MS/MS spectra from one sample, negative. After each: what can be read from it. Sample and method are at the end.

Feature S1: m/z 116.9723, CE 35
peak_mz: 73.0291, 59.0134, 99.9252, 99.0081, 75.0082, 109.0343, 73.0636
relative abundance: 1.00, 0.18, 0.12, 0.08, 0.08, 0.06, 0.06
Unknown. The spectrum may be mixed. Eluted at 5.9 min.

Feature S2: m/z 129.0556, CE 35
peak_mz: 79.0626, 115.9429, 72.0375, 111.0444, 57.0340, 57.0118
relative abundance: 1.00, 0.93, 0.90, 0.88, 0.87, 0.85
Mass differences fit H2O to 111.0444. Peaks explained: 111.0444 C6H7O2-, 57.0340 C3H5O-. Ion formula probably C6H9O3-. Some main peaks are unassigned, so the spectrum may be mixed. The spectrum may be mixed. Eluted at 5.9 min.

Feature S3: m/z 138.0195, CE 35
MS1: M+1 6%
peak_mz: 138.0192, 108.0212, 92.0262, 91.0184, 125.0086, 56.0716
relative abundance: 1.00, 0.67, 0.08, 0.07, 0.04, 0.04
Likely formula C6H5NO3 ([M-H]-, ion C6H4NO3-). Eluted at 5.9 min.

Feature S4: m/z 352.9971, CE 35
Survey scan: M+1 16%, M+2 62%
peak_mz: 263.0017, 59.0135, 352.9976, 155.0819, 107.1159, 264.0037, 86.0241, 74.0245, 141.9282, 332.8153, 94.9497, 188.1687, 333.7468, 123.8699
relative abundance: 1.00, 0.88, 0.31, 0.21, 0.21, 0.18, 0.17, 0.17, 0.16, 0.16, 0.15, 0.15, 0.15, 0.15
Unassigned. Eluted at 5.9 min.

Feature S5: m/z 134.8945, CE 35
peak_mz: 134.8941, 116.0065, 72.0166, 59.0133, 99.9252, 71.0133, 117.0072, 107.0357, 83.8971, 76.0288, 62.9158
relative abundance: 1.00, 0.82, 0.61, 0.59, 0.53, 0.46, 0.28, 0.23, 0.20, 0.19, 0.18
No annotation. The spectrum may be mixed. Eluted at 5.9 min.

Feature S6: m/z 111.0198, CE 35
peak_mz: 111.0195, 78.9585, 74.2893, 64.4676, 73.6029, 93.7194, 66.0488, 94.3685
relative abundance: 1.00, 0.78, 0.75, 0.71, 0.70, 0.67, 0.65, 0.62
Likely inorganic or metal-containing ion. This scan alone may not settle the call. The spectrum may be mixed. Eluted at 5.9 min.

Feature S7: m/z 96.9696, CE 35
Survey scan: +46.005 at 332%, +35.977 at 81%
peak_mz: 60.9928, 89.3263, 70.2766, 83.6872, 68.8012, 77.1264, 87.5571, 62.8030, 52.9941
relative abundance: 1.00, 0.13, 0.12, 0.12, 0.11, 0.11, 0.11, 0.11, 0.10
Mass differences fit HCl to 60.9928. Ion formula probably CH2ClO3-. This scan alone may not settle the call. Eluted at 5.9 min.

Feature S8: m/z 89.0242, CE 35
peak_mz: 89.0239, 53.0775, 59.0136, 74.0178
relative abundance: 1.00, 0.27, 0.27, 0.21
Mass differences fit CH2O to 59.0136. Ion formula probably C3H5O3-. This scan alone may not settle the call. Eluted at 5.9 min.

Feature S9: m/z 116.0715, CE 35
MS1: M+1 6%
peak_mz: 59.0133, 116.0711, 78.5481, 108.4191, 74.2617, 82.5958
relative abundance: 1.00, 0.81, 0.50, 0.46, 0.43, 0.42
The ion is C5H10NO2-. This scan alone may not settle the call. Some main peaks are unassigned, so the spectrum may be mixed. Eluted at 5.9 min.

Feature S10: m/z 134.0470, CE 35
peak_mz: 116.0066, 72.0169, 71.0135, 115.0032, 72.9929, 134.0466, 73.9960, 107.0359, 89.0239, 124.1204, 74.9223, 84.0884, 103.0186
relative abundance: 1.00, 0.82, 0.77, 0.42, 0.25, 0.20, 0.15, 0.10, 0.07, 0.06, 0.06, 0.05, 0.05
Ion formula probably C5H4N5-. This scan alone may not settle the call. Some main peaks are unassigned, so the spectrum may be mixed. The spectrum may be mixed. Eluted at 5.9 min.

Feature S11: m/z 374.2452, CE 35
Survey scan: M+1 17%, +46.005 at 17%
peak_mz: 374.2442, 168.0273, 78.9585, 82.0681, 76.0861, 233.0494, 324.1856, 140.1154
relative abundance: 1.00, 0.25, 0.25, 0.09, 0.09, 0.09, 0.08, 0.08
Ion formula probably C21H32N3O3-. This ion alone may not settle the call. Eluted at 5.9 min.

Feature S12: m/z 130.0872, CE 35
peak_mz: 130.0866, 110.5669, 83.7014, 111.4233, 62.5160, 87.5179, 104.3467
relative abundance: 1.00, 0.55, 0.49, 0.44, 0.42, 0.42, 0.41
The ion is C6H12NO2-. This scan alone may not settle the call. Some main peaks are unassigned, so the spectrum may be mixed. Eluted at 5.9 min.

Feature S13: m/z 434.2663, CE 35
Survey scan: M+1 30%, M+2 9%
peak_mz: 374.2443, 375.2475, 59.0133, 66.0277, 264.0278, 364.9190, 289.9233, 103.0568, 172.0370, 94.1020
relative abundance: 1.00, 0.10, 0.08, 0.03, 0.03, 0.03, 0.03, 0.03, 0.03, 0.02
Mass differences fit C2H4O2 to 374.2443. Likely formula C21H33N3O3 ([M+CH3COO]-, ion C23H36N3O5-). Likely class: Benzene and substituted derivatives. Eluted at 5.9 min.
Chance of each structure for C21H33N3O3 [M+CH3COO]-: CC(C)(C)C(=O)Nc1cc(NC(=O)C(C)(C)C)cc(NC(=O)C(C)(C)C)c1, p=0.31 | N-[3,5-bis(3-methylbutanoylamino)phenyl]-3-methylbutanamide, CC(C)CC(=O)Nc1cc(NC(=O)CC(C)C)cc(NC(=O)CC(C)C)c1, p=0.04 | other, p=0.65

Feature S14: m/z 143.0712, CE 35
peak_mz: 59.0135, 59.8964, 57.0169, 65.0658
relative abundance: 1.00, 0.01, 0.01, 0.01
Likely formula C7H12O3 ([M-H]-, ion C7H11O3-). The spectrum may be mixed. Eluted at 5.9 min.

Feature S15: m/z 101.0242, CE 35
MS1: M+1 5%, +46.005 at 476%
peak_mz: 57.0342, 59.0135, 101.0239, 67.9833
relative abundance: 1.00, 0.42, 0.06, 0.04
Mass differences fit C2H2O to 59.0135, CO2 to 57.0342. Fragment formulas: 59.0135 C2H3O2-, 57.0342 C3H5O-. Ion formula probably C4H5O3-. Eluted at 5.9 min.

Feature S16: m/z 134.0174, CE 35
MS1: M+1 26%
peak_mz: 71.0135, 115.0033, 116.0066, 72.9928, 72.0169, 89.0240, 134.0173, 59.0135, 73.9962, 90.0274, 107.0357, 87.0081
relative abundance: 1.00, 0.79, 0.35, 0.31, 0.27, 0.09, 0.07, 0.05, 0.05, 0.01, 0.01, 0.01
[M-H]- of C4H6O5, probably Malic acid, O=C(O)CC(O)C(=O)O. The selected precursor is its M+1 isotope peak. Eluted at 5.9 min.

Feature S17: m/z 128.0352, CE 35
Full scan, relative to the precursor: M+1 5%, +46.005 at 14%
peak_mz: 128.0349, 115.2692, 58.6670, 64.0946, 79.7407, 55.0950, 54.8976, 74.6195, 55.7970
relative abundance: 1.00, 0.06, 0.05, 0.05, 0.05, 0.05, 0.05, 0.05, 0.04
The ion is C5H6NO3-. This ion alone may not settle the call. Eluted at 6.0 min.

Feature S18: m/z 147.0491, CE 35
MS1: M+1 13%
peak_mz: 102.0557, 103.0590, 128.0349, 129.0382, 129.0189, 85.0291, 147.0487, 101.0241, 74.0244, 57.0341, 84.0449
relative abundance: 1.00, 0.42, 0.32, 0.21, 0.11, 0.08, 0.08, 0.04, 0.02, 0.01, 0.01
Mass differences fit H2O to 129.0382. [M-H]- of C5H9NO4; best candidate, uncertain: glutamic acid, NC(CCC(=O)O)C(=O)O. The selected precursor is its M+1 isotope peak. Eluted at 6.0 min.

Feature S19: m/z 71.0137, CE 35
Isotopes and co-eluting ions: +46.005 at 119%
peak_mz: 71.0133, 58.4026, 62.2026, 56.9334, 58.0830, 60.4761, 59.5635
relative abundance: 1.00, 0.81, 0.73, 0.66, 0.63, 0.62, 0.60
Ion formula probably C3H3O2-. This ion alone may not settle the call. Some main peaks are unassigned, so the spectrum may be mixed. Eluted at 6.0 min.

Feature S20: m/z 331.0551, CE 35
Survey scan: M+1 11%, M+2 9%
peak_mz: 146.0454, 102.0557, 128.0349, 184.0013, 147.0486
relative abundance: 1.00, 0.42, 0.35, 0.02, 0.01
Ion formula probably C8H16N2O10P-. This ion alone may not settle the call. Eluted at 6.0 min.

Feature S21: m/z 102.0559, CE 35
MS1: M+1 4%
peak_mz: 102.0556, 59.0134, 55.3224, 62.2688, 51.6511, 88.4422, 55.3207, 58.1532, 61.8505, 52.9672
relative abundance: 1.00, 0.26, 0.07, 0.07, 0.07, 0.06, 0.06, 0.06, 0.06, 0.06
The ion is C4H8NO2-. May be an in-source fragment. Eluted at 6.0 min.

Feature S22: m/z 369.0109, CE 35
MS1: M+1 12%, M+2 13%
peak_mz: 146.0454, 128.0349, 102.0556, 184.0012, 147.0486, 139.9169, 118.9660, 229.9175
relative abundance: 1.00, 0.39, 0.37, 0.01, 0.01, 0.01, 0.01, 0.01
No confident match or formula. Eluted at 6.0 min.

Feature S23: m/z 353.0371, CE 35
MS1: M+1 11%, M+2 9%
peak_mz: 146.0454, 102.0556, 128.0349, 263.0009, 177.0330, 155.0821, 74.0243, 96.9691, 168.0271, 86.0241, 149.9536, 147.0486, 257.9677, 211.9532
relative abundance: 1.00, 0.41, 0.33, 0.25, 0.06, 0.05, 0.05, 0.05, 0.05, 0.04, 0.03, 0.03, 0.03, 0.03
Unassigned. Eluted at 6.0 min.

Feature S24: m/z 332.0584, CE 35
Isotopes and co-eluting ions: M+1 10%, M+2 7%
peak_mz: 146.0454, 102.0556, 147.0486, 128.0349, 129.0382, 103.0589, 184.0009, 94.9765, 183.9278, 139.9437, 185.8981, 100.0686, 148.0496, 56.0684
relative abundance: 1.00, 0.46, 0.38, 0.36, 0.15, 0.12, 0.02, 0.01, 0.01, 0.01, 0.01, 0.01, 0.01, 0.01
Tentative formulas, best first: C16H11FNO6- (67% of fragment height). Eluted at 6.0 min.

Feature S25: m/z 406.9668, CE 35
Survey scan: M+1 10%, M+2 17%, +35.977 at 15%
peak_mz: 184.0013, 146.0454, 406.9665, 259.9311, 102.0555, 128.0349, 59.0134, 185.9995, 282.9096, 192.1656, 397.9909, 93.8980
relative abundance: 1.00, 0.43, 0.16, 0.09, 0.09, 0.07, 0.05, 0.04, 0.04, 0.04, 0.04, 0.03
Not annotated. Eluted at 6.0 min.

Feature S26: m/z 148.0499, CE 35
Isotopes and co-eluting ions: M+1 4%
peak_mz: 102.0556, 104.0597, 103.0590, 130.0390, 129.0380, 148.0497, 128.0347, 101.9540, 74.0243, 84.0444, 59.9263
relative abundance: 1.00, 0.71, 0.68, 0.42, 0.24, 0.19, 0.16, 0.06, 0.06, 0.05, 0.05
Mass differences fit H2O to 130.0390, CO2 to 104.0597. Eluted at 6.0 min.

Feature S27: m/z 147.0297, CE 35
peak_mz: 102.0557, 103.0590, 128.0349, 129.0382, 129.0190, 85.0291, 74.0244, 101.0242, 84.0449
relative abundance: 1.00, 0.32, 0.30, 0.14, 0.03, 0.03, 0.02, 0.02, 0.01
The ion is C5H7O5-. Some main peaks are unassigned, so the spectrum may be mixed. The spectrum may be mixed. Eluted at 6.0 min.

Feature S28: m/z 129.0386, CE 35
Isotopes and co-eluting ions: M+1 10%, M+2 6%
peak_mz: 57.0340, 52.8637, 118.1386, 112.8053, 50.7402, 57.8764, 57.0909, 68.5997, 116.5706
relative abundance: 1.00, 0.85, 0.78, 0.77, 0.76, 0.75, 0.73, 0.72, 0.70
Ion formula probably C5H6NO3-. The selected precursor is its M+1 isotope peak. Eluted at 6.0 min.

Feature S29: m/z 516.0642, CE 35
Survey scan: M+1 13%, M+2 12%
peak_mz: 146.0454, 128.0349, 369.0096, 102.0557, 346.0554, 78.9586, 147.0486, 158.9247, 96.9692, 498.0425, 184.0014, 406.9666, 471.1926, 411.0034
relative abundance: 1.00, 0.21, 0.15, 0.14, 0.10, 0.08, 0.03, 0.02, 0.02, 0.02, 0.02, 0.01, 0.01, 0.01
Unassigned. Eluted at 6.0 min.

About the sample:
Sample origin: Vibrio cholerae
Mass spectrometer: Thermo Fusion Orbitrap
Study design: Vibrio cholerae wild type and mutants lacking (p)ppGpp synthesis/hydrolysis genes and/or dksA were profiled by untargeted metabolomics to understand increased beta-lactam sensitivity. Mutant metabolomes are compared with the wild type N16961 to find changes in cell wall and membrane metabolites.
Method: hilic neg
Genotype: wild type
Material: bacterial cells
Strain: N16961 background
Sample: sample source: Bacterial origin
Study: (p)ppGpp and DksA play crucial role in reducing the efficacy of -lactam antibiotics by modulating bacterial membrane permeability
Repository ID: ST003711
